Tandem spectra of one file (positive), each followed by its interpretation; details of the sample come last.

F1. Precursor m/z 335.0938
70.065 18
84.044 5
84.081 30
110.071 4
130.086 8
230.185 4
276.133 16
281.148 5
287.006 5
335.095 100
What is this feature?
Small ions: 110.071 C5H8N3+, 84.081 C5H10N+, 84.044 C4H6NO+, 70.065 C4H8N+. Observed at 20 s.

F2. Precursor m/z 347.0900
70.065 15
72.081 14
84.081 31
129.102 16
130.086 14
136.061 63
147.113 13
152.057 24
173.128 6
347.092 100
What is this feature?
Small ions: 173.128 C8H17N2O2+, 147.113 C6H15N2O2+, 136.061 C5H6N5+, 130.086 C6H12NO2+, 129.102 C6H13N2O+, 84.081 C5H10N+, 72.081 C4H10N+, 70.065 C4H8N+. Observed at 20 s.

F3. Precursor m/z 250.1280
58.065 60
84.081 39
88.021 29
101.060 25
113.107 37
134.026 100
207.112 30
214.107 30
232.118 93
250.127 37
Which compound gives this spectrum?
Ion formula probably C10H20NO6+. (p = 0.70). Observed at 20 s.
Assigned peaks: 58.065: C3H8N+; 84.081: C5H10N+; 101.060: C5H9O2+; 214.107: C10H16NO4+ (2 H2O lost); 232.118: C10H18NO5+ (H2O lost); 250.127: C10H20NO6+ precursor

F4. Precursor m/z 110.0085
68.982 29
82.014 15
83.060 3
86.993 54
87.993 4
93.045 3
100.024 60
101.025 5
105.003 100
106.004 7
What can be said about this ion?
Reads as magnesium adduct ion (MgC3H4NO2+). (p = 0.96). Observed at 13 s.

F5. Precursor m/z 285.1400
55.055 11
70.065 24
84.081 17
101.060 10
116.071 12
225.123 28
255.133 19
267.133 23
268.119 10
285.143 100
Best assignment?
Small ions: 116.071 C5H10NO2+, 84.081 C5H10N+, 70.065 C4H8N+, 55.055 C4H7+. Observed at 24 s.

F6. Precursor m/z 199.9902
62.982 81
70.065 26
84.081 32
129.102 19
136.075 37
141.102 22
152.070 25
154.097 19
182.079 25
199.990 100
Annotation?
Reads as salt cluster ion (C4H3NO2F3Na2+). A better scan would help confirm this. (p = 0.91). Observed at 16 s.

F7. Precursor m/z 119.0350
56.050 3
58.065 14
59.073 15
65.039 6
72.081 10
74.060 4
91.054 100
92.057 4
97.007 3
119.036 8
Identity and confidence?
The ion is C5H3N4+. This ion alone may not settle the call. Observed at 21 s.

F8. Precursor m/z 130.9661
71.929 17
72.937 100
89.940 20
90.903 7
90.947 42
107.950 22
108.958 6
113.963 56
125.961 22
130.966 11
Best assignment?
Reads as inorganic or metal-containing ion. (p = 0.80). Observed at 3 s.

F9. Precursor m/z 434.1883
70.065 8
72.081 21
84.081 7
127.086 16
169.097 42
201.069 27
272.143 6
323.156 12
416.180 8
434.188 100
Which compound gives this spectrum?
Likely formula C17H31N5O4S2 ([M+H]+, ion C17H32N5O4S2+). Likely class: Carboxylic acids and derivatives. (p = 0.87). Observed at 25 s.
Assigned peaks: 70.065: C4H8N+; 72.081: C4H10N+; 84.081: C5H10N+; 127.086: C6H11N2O+; 169.097: C8H13N2O2+; 272.143: C12H22N3O2S+; 323.156: C12H27N4O2S2+; 434.188: C17H32N5O4S2+ precursor

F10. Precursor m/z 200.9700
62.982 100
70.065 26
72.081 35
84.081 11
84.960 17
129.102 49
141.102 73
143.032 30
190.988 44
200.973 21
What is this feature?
No annotation. Observed at 14 s.

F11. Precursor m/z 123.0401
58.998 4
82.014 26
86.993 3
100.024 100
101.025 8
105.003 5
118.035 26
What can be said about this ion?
Reads as magnesium adduct ion (MgC4H7N2O+). (p = 0.89). Observed at 13 s.

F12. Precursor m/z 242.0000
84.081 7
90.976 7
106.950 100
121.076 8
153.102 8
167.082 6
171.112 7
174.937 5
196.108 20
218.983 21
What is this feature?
Reads as inorganic or metal-containing ion. A better scan would help confirm this. (p = 0.72). Observed at 15 s.

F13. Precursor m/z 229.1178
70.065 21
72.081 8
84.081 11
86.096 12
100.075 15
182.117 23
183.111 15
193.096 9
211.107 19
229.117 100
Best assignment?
The ion is C10H17N2O4+. (p = 0.99). Observed at 24 s.
Assigned peaks: 70.065: C4H8N+; 72.081: C4H10N+; 84.081: C5H10N+; 86.096: C5H12N+; 100.075: C5H10NO+; 193.096: C10H13N2O2+ (2 H2O lost); 211.107: C10H15N2O3+ (H2O lost); 229.117: C10H17N2O4+ precursor

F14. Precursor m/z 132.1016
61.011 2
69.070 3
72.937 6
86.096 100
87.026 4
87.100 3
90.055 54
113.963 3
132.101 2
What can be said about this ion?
[M+H]+ of C6H13NO2; a weak lead is Leucine, CC(C)CC(N)C(=O)O or something close to it. Likely class: Carboxylic acids and derivatives. (p = 0.55). Observed at 22 s.
Assigned peaks: 86.096: C5H12N+ (CH2O2 lost); 90.055: C3H8NO2+ (C3H6 lost); 132.101: C6H14NO2+ precursor
Candidates for C6H13NO2 [M+H]+, with the chance of each: Leucine, CC(C)CC(N)C(=O)O (0.55); Isoleucine, CCC(C)C(N)C(=O)O (0.06); not listed (0.39)

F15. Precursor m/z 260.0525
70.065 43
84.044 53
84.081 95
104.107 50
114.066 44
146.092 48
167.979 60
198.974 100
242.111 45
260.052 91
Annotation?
Ion formula probably C11H11NNaO5+. This ion alone may not settle the call. Observed at 18 s.

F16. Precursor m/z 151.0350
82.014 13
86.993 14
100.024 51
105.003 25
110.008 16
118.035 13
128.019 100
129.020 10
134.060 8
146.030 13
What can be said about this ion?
Reads as magnesium adduct ion (MgC5H7N2O2+). (p = 0.79). Observed at 14 s.

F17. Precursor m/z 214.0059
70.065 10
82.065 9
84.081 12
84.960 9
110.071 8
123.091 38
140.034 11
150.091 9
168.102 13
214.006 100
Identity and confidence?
Small ions: 140.034 C6H6NO3+. Observed at 18 s.

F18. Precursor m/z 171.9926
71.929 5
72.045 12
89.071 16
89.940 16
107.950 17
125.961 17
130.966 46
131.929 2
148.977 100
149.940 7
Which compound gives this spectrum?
Reads as inorganic or metal-containing ion. (p = 0.80). Observed at 7 s.

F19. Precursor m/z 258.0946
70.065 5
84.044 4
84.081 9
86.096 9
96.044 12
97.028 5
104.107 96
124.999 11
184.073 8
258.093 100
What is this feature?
[M+Na]+ of C9H17NO6; a weak lead is Methyl 2-acetamido-2-deoxy-glucopyranoside, COC1OC(CO)C(O)C(O)C1NC(C)=O or something close to it. Likely class: Organooxygen compounds. This ion alone may not settle the call. (p = 0.60). Observed at 21 s.
Assigned peaks: 70.065: C4H8N+; 84.081: C5H10N+; 86.096: C5H12N+; 96.044: C5H6NO+; 97.028: C5H5O2+; 104.107: C5H14NO+; 258.093: C9H17NNaO6+ precursor

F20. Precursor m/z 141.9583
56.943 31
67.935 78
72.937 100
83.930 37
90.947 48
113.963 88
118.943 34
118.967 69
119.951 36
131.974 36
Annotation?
Reads as inorganic or metal-containing ion. (p = 0.80). Observed at 3 s.

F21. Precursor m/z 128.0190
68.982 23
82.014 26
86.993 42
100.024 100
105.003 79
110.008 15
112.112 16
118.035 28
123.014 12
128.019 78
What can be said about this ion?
Reads as magnesium adduct ion (MgC3H6NO3+). (p = 0.73). Observed at 13 s.

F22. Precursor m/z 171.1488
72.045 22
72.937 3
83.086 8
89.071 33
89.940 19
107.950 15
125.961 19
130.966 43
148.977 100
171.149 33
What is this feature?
Ion formula probably C9H19N2O+. Some main peaks are unassigned, so the spectrum may be mixed. Observed at 11 s.

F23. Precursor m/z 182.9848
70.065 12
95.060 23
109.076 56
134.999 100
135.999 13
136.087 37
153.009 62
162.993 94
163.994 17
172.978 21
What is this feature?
Reads as inorganic or metal-containing ion. A better scan would help confirm this. (p = 0.78). Observed at 14 s.

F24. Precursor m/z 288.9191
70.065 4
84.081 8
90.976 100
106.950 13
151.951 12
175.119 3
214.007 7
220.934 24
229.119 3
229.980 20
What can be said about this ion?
Reads as inorganic or metal-containing ion. (p = 0.80). Observed at 15 s.

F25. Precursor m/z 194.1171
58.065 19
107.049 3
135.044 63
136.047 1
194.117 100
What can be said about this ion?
[M]+ of C11H16NO2; best candidate, uncertain: (4-carboxyphenyl)methyl-trimethylazanium, C[N+](C)(C)Cc1ccc(C(=O)O)cc1. (p = 0.58). Observed at 4 s.
Assigned peaks: 58.065: C3H8N+; 107.049: C7H7O+ (C4H9NO lost); 135.044: C8H7O2+ (C3H9N lost); 194.117: C11H16NO2+ precursor
Candidates for C11H16NO2 [M]+, with the chance of each: (4-carboxyphenyl)methyl-trimethylazanium, C[N+](C)(C)Cc1ccc(C(=O)O)cc1 (0.58); (3-carboxyphenyl)methyl-trimethylazanium, C[N+](C)(C)Cc1cccc(C(=O)O)c1 (0.06); not listed (0.36)

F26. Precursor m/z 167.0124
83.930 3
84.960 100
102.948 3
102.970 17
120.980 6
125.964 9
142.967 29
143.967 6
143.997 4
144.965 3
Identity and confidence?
Reads as inorganic or metal-containing ion. (p = 0.80). Observed at 12 s.

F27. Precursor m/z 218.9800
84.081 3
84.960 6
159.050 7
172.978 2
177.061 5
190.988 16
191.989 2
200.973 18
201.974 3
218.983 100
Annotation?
Reads as inorganic or metal-containing ion. A better scan would help confirm this. (p = 0.78). Observed at 14 s.

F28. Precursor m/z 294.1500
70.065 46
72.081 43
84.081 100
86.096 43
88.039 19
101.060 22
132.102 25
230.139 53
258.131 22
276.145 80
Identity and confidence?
Small ions: 132.102 C6H14NO2+, 101.060 C5H9O2+, 88.039 C3H6NO2+, 86.096 C5H12N+, 84.081 C5H10N+, 72.081 C4H10N+, 70.065 C4H8N+. Observed at 25 s.

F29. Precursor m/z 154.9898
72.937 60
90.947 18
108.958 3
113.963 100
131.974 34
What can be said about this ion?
Reads as inorganic or metal-containing ion. (p = 0.80). Observed at 3 s.

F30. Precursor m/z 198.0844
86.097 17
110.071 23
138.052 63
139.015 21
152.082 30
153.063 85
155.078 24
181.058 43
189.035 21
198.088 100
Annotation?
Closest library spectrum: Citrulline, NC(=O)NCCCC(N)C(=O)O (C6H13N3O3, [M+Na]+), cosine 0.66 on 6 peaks; too weak to name it. Tentative formulas, best first: C6H13N3NaO3+ 0.68. The first would be C6H13N3O3 as [M+Na]+. Assuming C6H13N3NaO3+: fragment formulas: 181.058 C6H10N2NaO3+, 155.078 C5H12N2NaO2+, 153.063 C5H10N2NaO2+, 138.052 C5H9NNaO2+, 110.071 C5H8N3+, 86.097 C5H12N+. Precursor loses NH3 to 181.058, HNCO to 155.078, CH3NO to 153.063. Observed at 19 s.

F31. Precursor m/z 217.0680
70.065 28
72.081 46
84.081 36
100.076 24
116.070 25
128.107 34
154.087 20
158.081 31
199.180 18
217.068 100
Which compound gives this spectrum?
Small ions: 70.065 C4H8N+. Observed at 19 s.

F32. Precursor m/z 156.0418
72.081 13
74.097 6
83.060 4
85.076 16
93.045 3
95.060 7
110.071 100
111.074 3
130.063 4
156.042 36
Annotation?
Reads as inorganic or metal-containing ion. A better scan would help confirm this. (p = 0.78). Observed at 14 s.

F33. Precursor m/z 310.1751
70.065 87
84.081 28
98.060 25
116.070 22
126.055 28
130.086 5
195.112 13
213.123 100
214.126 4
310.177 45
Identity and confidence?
[M+H]+ of C15H23N3O4; probably Pro-Pro-Pro, O=C(O)C1CCCN1C(=O)C1CCCN1C(=O)C1CCCN1 or a near isomer. Likely class: Polypeptides. (p = 0.78). Observed at 24 s.
Assigned peaks: 70.065: C4H8N+; 84.081: C5H10N+; 98.060: C5H8NO+; 116.070: C5H10NO2+; 126.055: C6H8NO2+; 130.086: C6H12NO2+; 195.112: C10H15N2O2+; 213.123: C10H17N2O3+ (C5H7NO lost); 310.177: C15H24N3O4+ precursor
Candidates for C15H23N3O4 [M+H]+, with the chance of each: Pro-Pro-Pro, O=C(O)C1CCCN1C(=O)C1CCCN1C(=O)C1CCCN1 (0.78); not listed (0.22)

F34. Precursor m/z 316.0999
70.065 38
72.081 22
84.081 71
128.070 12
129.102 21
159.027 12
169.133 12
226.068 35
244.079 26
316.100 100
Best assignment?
[M+Na]+ of C11H19NO8, probably N-Acetylmuramic Acid, CC(=O)NC1C(O)OC(CO)C(O)C1OC(C)C(=O)O. (p = 0.74). Observed at 23 s.
Assigned peaks: 70.065: C4H8N+; 72.081: C4H10N+; 84.081: C5H10N+; 128.070: C6H10NO2+; 226.068: C8H13NNaO5+ (C3H6O3 lost); 244.079: C8H15NNaO6+ (C3H4O2 lost); 316.100: C11H19NNaO8+ precursor
Candidates for C11H19NO8 [M+Na]+, with the chance of each: N-Acetylmuramic Acid, CC(=O)NC1C(O)OC(CO)C(O)C1OC(C)C(=O)O (0.85); not listed (0.15)

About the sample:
Organism or sample type: Rattus
Acquired on: Q Exactive
Preparation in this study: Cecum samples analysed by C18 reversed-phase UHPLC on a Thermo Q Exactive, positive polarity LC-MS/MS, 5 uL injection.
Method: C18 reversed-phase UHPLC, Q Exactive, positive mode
Material: cecum
Dataset: SEED - Rat Cecum
